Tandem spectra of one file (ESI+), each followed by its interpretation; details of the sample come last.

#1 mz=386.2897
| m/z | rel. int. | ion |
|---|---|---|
| 55.0544 | 121 | C4H7+ |
| 60.0809 | 159 | C3H10N+ |
| 62.9154 | 20 |  |
| 67.0543 | 284 | C5H7+ |
| 69.0700 | 42 | C5H9+ |
| 81.0699 | 260 | C6H9+ |
| 83.0856 | 132 | C6H11+ |
| 85.0281 | 196 | C4H5O2+ |
| 95.0854 | 566 | C7H11+ |
| 97.1012 | 54 | C7H13+ |
| 105.0701 | 33 | C8H9+ |
| 109.1012 | 359 | C8H13+ |
| 123.1166 | 83 | C9H15+ |
| 132.9038 | 25 |  |
| 144.1020 | 34 | C7H14NO2+ |
| 165.1638 | 80 | C12H21+ |
| 183.1744 | 83 | C12H23O+ |
| 235.9164 | 29 |  |
| 277.9274 | 25 |  |
| 328.6974 | 28 |  |
| 365.1689 | 30 |  |
| 368.4567 | 26 |  |
| 386.2892 | 999 | precursor |
Annotation: The ion is C21H40NO5+. Class: Fatty Acyls. It comes off at 6.1 min.

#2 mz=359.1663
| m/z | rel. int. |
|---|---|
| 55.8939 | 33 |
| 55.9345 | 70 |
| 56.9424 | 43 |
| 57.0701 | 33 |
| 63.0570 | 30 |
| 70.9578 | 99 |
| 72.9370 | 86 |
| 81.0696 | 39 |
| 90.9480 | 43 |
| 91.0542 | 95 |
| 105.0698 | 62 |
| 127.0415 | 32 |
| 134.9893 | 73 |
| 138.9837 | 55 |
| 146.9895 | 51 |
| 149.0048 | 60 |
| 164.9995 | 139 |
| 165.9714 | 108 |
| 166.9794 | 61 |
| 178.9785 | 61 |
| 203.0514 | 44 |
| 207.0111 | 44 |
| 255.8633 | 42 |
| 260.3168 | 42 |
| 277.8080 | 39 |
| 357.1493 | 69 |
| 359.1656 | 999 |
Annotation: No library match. No confident formula. Small ions: 105.0698 C8H9+, 91.0542 C7H7+, 81.0696 C6H9+, 57.0701 C4H9+. Possible markers: 91.0542 (benzyl or tropylium). It comes off at 8.6 min.

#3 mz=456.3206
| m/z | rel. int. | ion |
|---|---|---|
| 81.0697 | 78 | C6H9+ |
| 83.0856 | 31 | C6H11+ |
| 84.0443 | 96 | C4H6NO+ |
| 129.0657 | 52 | C5H9N2O2+ |
| 130.0495 | 177 | C5H8NO3+ |
| 142.1054 | 29 |  |
| 147.0758 | 51 | C5H11N2O3+ |
| 221.0161 | 31 |  |
| 279.9651 | 31 |  |
| 292.7368 | 32 |  |
| 321.2752 | 222 |  |
| 357.0049 | 33 |  |
| 456.3195 | 999 | precursor |
Annotation: Ion formula probably C27H42N3O3+. A better scan would help confirm this. It comes off at 8.2 min.

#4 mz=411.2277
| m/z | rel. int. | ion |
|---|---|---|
| 55.0544 | 23 |  |
| 57.0701 | 21 |  |
| 60.0810 | 77 | C3H10N+ |
| 67.0542 | 142 | C5H7+ |
| 69.0698 | 31 |  |
| 71.0854 | 26 |  |
| 79.0542 | 51 | C6H7+ |
| 81.0699 | 71 | C6H9+ |
| 85.0284 | 60 | C4H5O2+ |
| 91.0541 | 97 | C7H7+ |
| 93.0698 | 61 | C7H9+ |
| 95.0854 | 44 | C7H11+ |
| 105.0698 | 32 |  |
| 107.0489 | 35 |  |
| 107.0854 | 41 | C8H11+ |
| 109.1012 | 78 | C8H13+ |
| 119.0854 | 100 | C9H11+ |
| 120.0804 | 26 |  |
| 120.0889 | 22 |  |
| 121.1012 | 25 |  |
| 133.1009 | 72 | C10H13+ |
| 144.1015 | 23 |  |
| 147.1164 | 24 |  |
| 189.1635 | 64 | C14H21+ |
| 212.1068 | 74 | C14H14NO+ |
| 226.1219 | 24 |  |
| 254.1168 | 130 | C16H16NO2+ |
| 286.1433 | 999 | C17H20NO3+ |
Annotation: Ion formula probably C24H31N2O4+. It comes off at 6.2 min.

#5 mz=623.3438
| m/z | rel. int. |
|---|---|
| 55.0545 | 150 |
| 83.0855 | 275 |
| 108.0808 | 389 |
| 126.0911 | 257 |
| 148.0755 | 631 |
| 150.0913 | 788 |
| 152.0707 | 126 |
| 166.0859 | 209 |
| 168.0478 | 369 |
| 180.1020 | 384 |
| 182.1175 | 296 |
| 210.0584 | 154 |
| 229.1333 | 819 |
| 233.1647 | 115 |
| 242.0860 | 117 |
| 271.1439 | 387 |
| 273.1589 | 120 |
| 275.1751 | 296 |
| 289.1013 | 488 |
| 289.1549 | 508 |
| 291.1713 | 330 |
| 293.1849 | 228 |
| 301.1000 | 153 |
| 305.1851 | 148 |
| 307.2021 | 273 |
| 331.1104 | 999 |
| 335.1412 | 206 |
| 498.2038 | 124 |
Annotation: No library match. No confident formula. Small ions: 152.0707 C8H10NO2+, 150.0913 C9H12NO+, 126.0911 C7H12NO+, 108.0808 C7H10N+, 83.0855 C6H11+, 55.0545 C4H7+. It comes off at 5.9 min.

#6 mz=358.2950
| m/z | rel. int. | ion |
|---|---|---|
| 57.0701 | 279 | C4H9+ |
| 61.0360 | 50 |  |
| 67.0542 | 105 | C5H7+ |
| 70.0651 | 97 | C4H8N+ |
| 71.0854 | 72 | C5H11+ |
| 81.0698 | 71 | C6H9+ |
| 84.0806 | 999 | C5H10N+ |
| 85.0282 | 166 | C4H5O2+ |
| 85.0839 | 149 |  |
| 95.0854 | 92 | C7H11+ |
| 105.0699 | 71 | C8H9+ |
| 113.0708 | 118 |  |
| 130.0861 | 73 | C6H12NO2+ |
| 159.0761 | 230 |  |
| 341.2399 | 118 |  |
Annotation: The ion is C20H40NO4+. A better scan would help confirm this. It comes off at 6.7 min.

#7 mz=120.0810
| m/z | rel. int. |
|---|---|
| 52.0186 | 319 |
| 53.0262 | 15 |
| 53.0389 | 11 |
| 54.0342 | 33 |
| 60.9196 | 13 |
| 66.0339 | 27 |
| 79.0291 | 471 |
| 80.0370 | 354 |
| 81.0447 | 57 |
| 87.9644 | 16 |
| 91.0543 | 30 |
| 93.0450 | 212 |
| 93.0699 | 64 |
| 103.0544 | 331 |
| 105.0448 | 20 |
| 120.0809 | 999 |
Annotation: The ion is C8H10N+. May be an in-source fragment. It comes off at 9.8 min.

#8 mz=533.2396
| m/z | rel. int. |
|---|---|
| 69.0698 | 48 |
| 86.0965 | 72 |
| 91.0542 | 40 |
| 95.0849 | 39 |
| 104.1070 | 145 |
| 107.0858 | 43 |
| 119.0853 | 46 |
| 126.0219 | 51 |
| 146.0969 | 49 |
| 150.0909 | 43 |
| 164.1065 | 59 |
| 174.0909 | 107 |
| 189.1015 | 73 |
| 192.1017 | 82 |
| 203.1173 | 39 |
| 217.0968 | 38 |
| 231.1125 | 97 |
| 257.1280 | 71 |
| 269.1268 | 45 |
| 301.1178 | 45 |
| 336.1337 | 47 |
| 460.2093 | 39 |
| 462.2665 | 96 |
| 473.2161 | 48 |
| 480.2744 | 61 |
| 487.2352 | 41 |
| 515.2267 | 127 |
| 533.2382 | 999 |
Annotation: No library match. No confident formula. Mass differences fit CH2O2 to 487.2352. Small ions: 164.1065 C10H14NO+, 150.0909 C9H12NO+, 119.0853 C9H11+, 107.0858 C8H11+, 104.1070 C5H14NO+, 95.0849 C7H11+, 91.0542 C7H7+, 86.0965 C5H12N+, 69.0698 C5H9+. Possible markers: 104.1070 (choline), 91.0542 (benzyl or tropylium), 86.0965 (leucine or isoleucine immonium). It comes off at 7.1 min.

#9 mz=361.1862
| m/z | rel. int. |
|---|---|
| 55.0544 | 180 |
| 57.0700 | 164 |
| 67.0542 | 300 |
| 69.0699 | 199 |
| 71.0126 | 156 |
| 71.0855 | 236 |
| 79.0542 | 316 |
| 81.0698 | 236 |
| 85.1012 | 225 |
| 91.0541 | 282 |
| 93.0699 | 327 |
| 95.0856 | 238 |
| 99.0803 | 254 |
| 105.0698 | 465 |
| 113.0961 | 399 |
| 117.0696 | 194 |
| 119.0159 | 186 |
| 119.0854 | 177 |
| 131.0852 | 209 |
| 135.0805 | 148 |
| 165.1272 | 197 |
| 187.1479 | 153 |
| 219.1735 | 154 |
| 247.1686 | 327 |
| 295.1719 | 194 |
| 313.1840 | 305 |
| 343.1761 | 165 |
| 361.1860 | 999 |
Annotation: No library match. Ranked ion formulas (unconfirmed): C17H29O8+ (86% of fragment height); C18H33O3S2+ (100% of fragment height). Under C17H29O8+: fragments: 247.1686 C16H23O2+, 219.1735 C15H23O+, 187.1479 C14H19+, 165.1272 C11H17O+, 135.0805 C9H11O+, 131.0852 C10H11+, 119.0854 C9H11+, 117.0696 C9H9+, 113.0961 C7H13O+, 105.0698 C8H9+, 99.0803 C6H11O+, 95.0856 C7H11+, 93.0699 C7H9+, 91.0541 C7H7+, 85.1012 C6H13+, 81.0698 C6H9+, 79.0542 C6H7+, 71.0855 C5H11+, 71.0126 C3H3O2+, 69.0699 C5H9+, 67.0542 C5H7+, 57.0700 C4H9+, 55.0544 C4H7+. Mass differences fit H2O to 343.1761. It comes off at 6.4 min.

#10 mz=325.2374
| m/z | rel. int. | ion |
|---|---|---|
| 55.0544 | 167 | C4H7+ |
| 57.0701 | 231 | C4H9+ |
| 67.0543 | 132 | C5H7+ |
| 69.0699 | 163 | C5H9+ |
| 71.0855 | 206 | C5H11+ |
| 79.0540 | 116 | C6H7+ |
| 81.0697 | 300 | C6H9+ |
| 93.0700 | 140 | C7H9+ |
| 95.0489 | 127 | C6H7O+ |
| 95.0854 | 201 | C7H11+ |
| 99.0807 | 195 | C6H11O+ |
| 105.0699 | 100 | C8H9+ |
| 107.0853 | 155 | C8H11+ |
| 109.0646 | 239 | C7H9O+ |
| 111.0436 | 189 | C6H7O2+ |
| 119.0854 | 110 | C9H11+ |
| 153.0544 | 114 | C8H9O3+ |
| 165.1276 | 421 | C11H17O+ |
| 181.1584 | 103 | C12H21O+ |
| 191.1065 | 106 |  |
| 209.1170 | 674 | C12H17O3+ |
| 237.1117 | 456 |  |
| 261.2203 | 144 | C18H29O+ (loss of CH2O2 + H2O) |
| 269.1375 | 193 |  |
| 279.2313 | 96 | C18H31O2+ (loss of CH2O2) |
| 289.2159 | 419 | C19H29O2+ (loss of 2 H2O) |
| 293.1747 | 109 |  |
| 307.2263 | 999 | C19H31O3+ (loss of H2O) |
Annotation: Likely formula C19H32O4 ([M+H]+, ion C19H33O4+). It comes off at 7.1 min.

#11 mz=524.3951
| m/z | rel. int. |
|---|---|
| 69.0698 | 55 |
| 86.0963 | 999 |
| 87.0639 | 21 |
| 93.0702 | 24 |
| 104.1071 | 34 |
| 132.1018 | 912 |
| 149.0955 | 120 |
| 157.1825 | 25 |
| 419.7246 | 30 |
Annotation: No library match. Ranked ion formulas (unconfirmed): C30H54NO6+ (91% of fragment height). Under C30H54NO6+: fragments: 149.0955 C10H13O+, 132.1018 C6H14NO2+, 86.0963 C5H12N+, 69.0698 C5H9+. It comes off at 6.9 min.

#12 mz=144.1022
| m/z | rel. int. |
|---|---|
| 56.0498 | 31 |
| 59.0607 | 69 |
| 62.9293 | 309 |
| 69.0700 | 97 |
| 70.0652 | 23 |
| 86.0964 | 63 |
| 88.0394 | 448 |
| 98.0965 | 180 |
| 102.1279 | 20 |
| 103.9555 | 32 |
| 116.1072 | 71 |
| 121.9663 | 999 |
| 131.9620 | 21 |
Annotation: Ion formula probably C7H14NO2+. Much of the strong signal is not assigned to this ion. It comes off at 9.4 min.

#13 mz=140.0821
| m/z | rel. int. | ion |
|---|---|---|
| 56.0498 | 54 | C3H6N+ (loss of C3H4N2O) |
| 57.0450 | 54 | C2H5N2+ (loss of C4H5NO) |
| 58.0290 | 184 | C2H4NO+ (loss of C4H6N2) |
| 58.0654 | 63 | C3H8N+ (loss of C3H2N2O) |
| 68.0496 | 31 |  |
| 70.0652 | 36 |  |
| 71.0605 | 97 | C3H7N2+ (loss of C3H3NO) |
| 72.0444 | 27 |  |
| 81.0449 | 55 | C4H5N2+ (loss of C2H5NO) |
| 82.0652 | 40 |  |
| 83.0604 | 35 |  |
| 95.0605 | 51 | C5H7N2+ (loss of CH3NO) |
| 97.0761 | 61 | C5H9N2+ (loss of HNCO) |
| 98.0714 | 999 | C4H8N3+ (loss of C2H2O) |
| 98.0963 | 23 |  |
| 99.0554 | 148 | C4H7N2O+ (loss of C2H3N) |
| 99.0748 | 28 |  |
| 99.0918 | 44 |  |
| 108.0685 | 29 |  |
| 122.0714 | 402 | C6H8N3+ (loss of H2O) |
| 123.0919 | 48 |  |
| 140.0820 | 280 | precursor |
Annotation: Likely formula C6H9N3O ([M+H]+, ion C6H10N3O+). It comes off at 9.4 min.

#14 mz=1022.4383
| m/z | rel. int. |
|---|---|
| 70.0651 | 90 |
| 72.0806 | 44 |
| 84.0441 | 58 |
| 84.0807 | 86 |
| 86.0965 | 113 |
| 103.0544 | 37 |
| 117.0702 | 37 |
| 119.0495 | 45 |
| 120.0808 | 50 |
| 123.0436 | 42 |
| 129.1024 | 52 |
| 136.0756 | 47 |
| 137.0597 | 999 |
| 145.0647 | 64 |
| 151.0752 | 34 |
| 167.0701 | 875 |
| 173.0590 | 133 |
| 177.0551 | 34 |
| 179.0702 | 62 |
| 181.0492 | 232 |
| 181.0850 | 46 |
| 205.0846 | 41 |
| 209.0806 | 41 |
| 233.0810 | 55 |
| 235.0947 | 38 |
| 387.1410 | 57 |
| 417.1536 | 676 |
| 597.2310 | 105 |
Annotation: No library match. No confident formula. Small ions: 137.0597 C8H9O2+, 129.1024 C6H13N2O+, 86.0965 C5H12N+, 84.0807 C5H10N+, 84.0441 C4H6NO+, 70.0651 C4H8N+. It comes off at 5.9 min.

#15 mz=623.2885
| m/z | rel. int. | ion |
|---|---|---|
| 136.0759 | 58 | C8H10NO+ |
| 148.0755 | 999 | C9H10NO+ |
| 152.0532 | 114 | C8H10NS+ |
| 164.0527 | 181 | C9H10NS+ |
| 165.0603 | 99 |  |
| 166.0319 | 155 | C8H8NOS+ |
| 166.0860 | 340 | C9H12NO2+ |
| 168.0476 | 57 | C8H10NOS+ |
| 180.0473 | 223 | C9H10NOS+ |
| 181.0555 | 57 |  |
| 208.0423 | 161 | C10H10NO2S+ |
| 231.1493 | 66 | C14H19N2O+ |
| 242.0866 | 692 | C14H14N2S+• |
| 273.1593 | 306 | C16H21N2O2+ |
| 289.1354 | 267 |  |
| 291.1698 | 414 | C16H23N2O3+ |
| 299.1387 | 62 |  |
| 301.1000 | 759 |  |
| 301.1511 | 105 | C12H21N4O5+ |
| 314.1073 | 59 |  |
| 315.1158 | 63 |  |
| 333.1259 | 353 |  |
| 374.1285 | 255 | C19H22N2O4S+• |
| 375.1362 | 59 | C19H23N2O4S+ |
| 468.2108 | 80 |  |
| 498.2049 | 461 | C26H32N3O5S+ |
| 605.2920 | 113 |  |
| 623.2936 | 322 | precursor |
Annotation: Ion formula probably C33H43N4O6S+. It comes off at 5.6 min.

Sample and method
Source: Mus musculus
Acquired on: Q Exactive
Study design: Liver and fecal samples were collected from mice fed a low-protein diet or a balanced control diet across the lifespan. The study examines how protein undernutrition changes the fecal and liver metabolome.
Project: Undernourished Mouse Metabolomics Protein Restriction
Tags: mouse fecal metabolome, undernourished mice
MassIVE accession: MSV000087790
